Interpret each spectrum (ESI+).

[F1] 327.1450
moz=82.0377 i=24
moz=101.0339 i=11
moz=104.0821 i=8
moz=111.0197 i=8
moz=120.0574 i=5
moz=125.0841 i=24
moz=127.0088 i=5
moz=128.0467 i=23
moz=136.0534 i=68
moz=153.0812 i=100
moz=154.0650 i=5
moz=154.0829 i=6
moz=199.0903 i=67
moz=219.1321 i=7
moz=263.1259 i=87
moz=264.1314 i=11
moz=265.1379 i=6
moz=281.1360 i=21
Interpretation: Fragments with one fitting formula: 104.0821 C3H10N3O+, 101.0339 C3H5N2O2+. It comes off at 153 s.

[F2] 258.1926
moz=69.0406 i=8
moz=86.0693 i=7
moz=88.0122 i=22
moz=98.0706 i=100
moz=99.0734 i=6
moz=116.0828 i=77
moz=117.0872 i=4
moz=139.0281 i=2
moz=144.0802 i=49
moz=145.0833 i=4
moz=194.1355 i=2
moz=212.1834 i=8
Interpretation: Ranked ion formulas (unconfirmed): C11H24N5O2+ (40% of fragment height). Fragments with one fitting formula: 98.0706 C4H8N3+. It comes off at 192 s.

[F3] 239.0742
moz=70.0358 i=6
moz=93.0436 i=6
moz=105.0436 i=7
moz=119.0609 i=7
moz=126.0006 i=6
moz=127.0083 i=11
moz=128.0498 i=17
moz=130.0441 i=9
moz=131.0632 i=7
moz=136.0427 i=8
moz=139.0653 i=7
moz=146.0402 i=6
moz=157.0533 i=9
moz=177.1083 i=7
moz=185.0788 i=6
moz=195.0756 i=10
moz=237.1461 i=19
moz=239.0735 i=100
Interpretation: Unassigned. It comes off at 169 s.

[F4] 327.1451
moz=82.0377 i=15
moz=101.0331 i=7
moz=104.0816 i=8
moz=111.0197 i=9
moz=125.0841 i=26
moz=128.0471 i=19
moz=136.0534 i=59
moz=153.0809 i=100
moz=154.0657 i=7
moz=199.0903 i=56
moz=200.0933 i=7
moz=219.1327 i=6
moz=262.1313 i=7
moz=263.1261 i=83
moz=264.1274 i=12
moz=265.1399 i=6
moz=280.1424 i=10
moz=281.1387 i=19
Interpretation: Mass differences fit CH2O2 to 281.1387. Fragments with one fitting formula: 104.0816 C3H10N3O+. It comes off at 151 s.

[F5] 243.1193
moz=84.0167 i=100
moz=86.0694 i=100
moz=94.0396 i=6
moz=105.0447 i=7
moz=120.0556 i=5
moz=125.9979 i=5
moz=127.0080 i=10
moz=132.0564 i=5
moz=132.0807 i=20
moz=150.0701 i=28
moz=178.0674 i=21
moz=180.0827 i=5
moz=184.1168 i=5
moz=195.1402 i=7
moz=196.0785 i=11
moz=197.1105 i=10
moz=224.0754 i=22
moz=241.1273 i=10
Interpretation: Fragments with one fitting formula: 94.0396 C4H4N3+. It comes off at 150 s.

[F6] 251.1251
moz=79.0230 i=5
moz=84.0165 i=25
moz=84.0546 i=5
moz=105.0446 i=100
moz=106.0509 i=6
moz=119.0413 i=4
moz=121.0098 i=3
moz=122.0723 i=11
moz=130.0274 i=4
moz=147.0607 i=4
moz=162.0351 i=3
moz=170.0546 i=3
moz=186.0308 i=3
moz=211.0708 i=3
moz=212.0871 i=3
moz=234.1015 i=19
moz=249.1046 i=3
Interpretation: Ranked ion formulas (unconfirmed): C10H23N2OS2+ (31% of fragment height). Fragments with one fitting formula: 105.0446 C6H5N2+. It comes off at 134 s.

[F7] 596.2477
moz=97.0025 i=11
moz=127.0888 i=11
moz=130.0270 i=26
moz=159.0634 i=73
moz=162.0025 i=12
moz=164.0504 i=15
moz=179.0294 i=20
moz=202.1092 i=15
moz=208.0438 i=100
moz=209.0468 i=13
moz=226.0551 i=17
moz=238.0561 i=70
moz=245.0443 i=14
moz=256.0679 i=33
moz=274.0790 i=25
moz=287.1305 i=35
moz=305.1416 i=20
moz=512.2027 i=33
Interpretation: No annotation. It comes off at 185 s.

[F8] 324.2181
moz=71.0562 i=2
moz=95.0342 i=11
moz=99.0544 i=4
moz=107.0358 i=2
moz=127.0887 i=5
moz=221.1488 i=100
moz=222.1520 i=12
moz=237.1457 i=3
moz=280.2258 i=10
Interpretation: Ion formula probably C18H30NO4+. A better scan would help confirm this. Much of the strong signal is not assigned to this ion. It comes off at 139 s.

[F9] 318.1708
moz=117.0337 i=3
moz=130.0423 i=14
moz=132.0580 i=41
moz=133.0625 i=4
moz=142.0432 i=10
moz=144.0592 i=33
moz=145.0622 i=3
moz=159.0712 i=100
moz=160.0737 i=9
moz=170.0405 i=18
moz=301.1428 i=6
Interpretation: Ion formula probably C18H24NO4+. A better scan would help confirm this. Much of the strong signal is not assigned to this ion. It comes off at 177 s.

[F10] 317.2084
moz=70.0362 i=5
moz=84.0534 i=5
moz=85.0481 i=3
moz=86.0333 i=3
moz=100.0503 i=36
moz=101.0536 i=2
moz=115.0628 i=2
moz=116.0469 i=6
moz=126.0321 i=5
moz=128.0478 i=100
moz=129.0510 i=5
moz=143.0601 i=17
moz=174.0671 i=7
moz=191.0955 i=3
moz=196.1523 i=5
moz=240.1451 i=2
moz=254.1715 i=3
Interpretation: Fragments with one fitting formula: 100.0503 C3H6N3O+. It comes off at 133 s.

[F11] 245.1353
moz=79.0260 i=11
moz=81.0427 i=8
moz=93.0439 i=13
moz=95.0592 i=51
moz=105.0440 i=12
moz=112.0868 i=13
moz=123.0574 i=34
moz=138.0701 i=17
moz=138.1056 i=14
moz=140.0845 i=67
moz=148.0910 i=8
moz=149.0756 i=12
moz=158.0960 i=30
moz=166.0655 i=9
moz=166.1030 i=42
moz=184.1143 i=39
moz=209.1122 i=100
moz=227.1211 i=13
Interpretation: Fragments with one fitting formula: 112.0868 C5H10N3+, 105.0440 C6H5N2+, 93.0439 C5H5N2+. It comes off at 168 s.

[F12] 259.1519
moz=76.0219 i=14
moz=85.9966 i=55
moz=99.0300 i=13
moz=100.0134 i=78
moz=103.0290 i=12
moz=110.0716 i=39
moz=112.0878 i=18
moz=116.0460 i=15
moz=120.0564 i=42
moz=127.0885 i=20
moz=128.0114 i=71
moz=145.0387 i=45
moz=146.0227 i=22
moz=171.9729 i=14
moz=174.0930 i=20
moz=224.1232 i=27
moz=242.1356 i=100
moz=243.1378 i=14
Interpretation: Unassigned. It comes off at 150 s.

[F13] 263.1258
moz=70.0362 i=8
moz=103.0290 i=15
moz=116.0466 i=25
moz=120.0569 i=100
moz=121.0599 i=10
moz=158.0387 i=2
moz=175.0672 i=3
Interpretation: Not annotated. It comes off at 138 s.

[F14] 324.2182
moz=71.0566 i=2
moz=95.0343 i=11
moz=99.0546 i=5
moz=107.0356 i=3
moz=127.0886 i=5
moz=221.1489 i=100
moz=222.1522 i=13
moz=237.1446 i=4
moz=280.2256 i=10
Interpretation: Ion formula probably C18H30NO4+. A better scan would help confirm this. Much of the strong signal is not assigned to this ion. It comes off at 141 s.

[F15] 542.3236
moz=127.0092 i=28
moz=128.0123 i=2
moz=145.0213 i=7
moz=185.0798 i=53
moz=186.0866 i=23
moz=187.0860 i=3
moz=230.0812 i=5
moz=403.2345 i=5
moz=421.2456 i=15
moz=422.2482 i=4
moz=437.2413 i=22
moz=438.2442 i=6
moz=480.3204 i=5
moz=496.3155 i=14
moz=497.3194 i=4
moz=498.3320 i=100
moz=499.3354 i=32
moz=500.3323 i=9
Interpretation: Mass differences fit CO2 to 498.3320, CH2O2 to 496.3155. It comes off at 201 s.

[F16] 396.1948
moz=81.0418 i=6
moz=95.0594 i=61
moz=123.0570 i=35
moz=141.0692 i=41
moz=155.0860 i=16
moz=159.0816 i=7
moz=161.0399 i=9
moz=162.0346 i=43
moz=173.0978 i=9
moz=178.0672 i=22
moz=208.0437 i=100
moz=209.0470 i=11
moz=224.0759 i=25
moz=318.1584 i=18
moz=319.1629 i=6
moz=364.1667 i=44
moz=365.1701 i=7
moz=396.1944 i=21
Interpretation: Mass differences fit CH4O to 364.1667. Fragments with one fitting formula: 155.0860 C12H11+, 141.0692 C11H9+. It comes off at 174 s.

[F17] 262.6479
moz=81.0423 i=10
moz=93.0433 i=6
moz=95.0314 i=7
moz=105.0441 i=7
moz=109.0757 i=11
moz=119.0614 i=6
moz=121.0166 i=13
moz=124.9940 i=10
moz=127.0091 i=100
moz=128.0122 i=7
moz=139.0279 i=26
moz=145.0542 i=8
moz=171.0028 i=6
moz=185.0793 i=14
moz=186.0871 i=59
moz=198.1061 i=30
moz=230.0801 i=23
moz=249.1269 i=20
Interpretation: No confident match or formula. It comes off at 201 s.

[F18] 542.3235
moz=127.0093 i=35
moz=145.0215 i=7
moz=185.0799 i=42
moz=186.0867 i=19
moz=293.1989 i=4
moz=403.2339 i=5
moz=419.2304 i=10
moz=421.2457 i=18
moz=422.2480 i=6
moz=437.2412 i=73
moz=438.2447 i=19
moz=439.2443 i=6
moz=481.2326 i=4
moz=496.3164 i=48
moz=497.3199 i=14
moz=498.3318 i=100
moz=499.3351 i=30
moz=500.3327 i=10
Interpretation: Mass differences fit CO2 to 498.3318, CH2O2 to 496.3164. It comes off at 204 s.

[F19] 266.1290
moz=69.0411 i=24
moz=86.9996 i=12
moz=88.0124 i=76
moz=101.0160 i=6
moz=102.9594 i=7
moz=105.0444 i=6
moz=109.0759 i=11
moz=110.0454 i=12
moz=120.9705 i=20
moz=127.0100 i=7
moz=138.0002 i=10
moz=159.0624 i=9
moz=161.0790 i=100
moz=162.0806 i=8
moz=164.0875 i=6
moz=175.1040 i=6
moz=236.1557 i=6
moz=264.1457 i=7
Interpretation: Fragments with one fitting formula: 105.0444 C6H5N2+. It comes off at 155 s.

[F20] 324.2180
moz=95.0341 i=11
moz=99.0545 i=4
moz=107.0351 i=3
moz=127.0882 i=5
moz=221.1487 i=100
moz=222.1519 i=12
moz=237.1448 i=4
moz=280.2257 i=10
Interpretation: Ion formula probably C18H30NO4+. A better scan would help confirm this. Much of the strong signal is not assigned to this ion. It comes off at 138 s.

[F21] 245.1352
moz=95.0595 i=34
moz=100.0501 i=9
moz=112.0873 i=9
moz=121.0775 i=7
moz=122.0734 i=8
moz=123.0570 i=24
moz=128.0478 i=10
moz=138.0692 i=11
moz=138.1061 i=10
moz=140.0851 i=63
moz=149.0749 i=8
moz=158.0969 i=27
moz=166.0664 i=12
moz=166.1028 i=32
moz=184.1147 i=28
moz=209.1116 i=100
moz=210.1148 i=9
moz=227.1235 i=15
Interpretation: Mass differences fit H2O to 227.1235. Fragments with one fitting formula: 100.0501 C3H6N3O+. It comes off at 162 s.

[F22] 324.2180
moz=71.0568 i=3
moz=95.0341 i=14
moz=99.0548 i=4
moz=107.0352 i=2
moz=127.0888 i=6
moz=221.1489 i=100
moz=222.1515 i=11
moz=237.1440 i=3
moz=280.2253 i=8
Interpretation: Ion formula probably C18H30NO4+. A better scan would help confirm this. Much of the strong signal is not assigned to this ion. It comes off at 143 s.

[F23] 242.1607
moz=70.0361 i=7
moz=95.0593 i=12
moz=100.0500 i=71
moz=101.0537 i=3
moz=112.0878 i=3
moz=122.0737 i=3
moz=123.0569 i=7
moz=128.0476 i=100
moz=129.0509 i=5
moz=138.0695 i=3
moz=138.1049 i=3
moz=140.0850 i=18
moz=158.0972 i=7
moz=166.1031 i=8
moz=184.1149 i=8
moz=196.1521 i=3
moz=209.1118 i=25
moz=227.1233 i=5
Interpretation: Fragments with one fitting formula: 100.0500 C3H6N3O+. It comes off at 164 s.

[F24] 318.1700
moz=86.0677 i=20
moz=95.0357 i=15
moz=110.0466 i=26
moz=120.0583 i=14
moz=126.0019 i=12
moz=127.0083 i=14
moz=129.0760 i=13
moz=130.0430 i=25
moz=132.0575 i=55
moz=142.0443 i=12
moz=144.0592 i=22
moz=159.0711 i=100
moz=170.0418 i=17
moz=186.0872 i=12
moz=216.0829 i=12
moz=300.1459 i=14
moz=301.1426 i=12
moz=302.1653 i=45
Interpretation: Mass differences fit NH3 to 301.1426. It comes off at 172 s.

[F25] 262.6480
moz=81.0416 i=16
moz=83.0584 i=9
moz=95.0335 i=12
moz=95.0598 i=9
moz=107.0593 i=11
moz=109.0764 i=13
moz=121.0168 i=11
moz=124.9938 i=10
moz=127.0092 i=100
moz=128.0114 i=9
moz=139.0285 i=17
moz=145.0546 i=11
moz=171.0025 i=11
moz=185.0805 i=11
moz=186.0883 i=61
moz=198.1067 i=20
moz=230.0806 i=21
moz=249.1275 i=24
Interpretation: Not annotated. It comes off at 199 s.

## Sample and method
Organism or sample type: Lycoperdon nigrescens
MS platform: impact HD
Extract: methanol
Material: mushroom fruiting body tissue
Setting: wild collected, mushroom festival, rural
Dataset: Mount Pisgah Mushrooms 2019 Samples
